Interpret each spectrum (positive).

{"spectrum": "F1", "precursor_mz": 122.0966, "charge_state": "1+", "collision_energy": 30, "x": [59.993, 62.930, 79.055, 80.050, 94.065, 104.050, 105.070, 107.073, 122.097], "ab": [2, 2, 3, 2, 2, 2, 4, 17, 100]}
Likely 2,4-Dimethylaniline, Cc1ccc(N)c(C)c1 (C8H11N, [M+H]+). Eluted at 12.2 min.
Peak assignments: m/z 122.097 C8H12N+ precursor; m/z 107.073 C7H9N+•; m/z 105.070 C8H9+ loss of NH3; m/z 94.065 C6H8N+ loss of C2H4; m/z 80.050 C5H6N+ loss of C3H6; m/z 79.055 C6H7+ loss of C2H5N
Candidates for C8H11N [M+H]+, with the chance of each: 2,4-Dimethylaniline, Cc1ccc(N)c(C)c1: 74%; 2,6-Xylidine, Cc1cccc(C)c1N: 6%; 2,3-Xylidine, Cc1cccc(N)c1C: 6%; 2,5-Xylidine, Cc1ccc(C)c(N)c1: 3%; none of these: 11%

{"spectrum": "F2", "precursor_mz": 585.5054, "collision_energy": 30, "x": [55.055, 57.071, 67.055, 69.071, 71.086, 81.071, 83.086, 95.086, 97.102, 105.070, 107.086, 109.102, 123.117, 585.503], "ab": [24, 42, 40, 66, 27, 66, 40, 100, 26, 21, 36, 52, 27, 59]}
By mass alone: 123.117 C9H15+, 109.102 C8H13+, 107.086 C8H11+, 105.070 C8H9+, 97.102 C7H13+, 95.086 C7H11+, 83.086 C6H11+, 81.071 C6H9+, 71.086 C5H11+, 69.071 C5H9+, 67.055 C5H7+, 57.071 C4H9+, 55.055 C4H7+. No formula scored well. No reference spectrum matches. Eluted at 12.2 min.

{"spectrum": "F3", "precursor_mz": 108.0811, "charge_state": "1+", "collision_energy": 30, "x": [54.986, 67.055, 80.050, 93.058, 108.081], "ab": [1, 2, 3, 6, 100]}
Ion C7H10N+, likely [M+H]+ of C7H9N; structure open. Eluted at 12.3 min.
Peak assignments: m/z 108.081 C7H10N+ precursor; m/z 93.058 C6H7N+•; m/z 80.050 C5H6N+ loss of C2H4; m/z 67.055 C5H7+ loss of C2H3N
Candidates for C7H9N [M+H]+, with the chance of each: 3-ethylpyridine, CCc1cccnc1: 37%; N-Methylaniline, CNc1ccccc1: 6%; 4-Methylaniline, Cc1ccc(N)cc1: 5%; none of these: 52%

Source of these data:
Species: Homo sapiens
MS platform: Thermo Q Exactive Orbitrap
Run details: strain: 5637 bladder cancer cell line; method: positive mode, reversed phase; time: 24 h; material: cultured cells; sample source: T24 cells; chromatography: Reversed phase; Acquity UPLC HSS T3 (150 x 2.1mm,1.8um)
Title: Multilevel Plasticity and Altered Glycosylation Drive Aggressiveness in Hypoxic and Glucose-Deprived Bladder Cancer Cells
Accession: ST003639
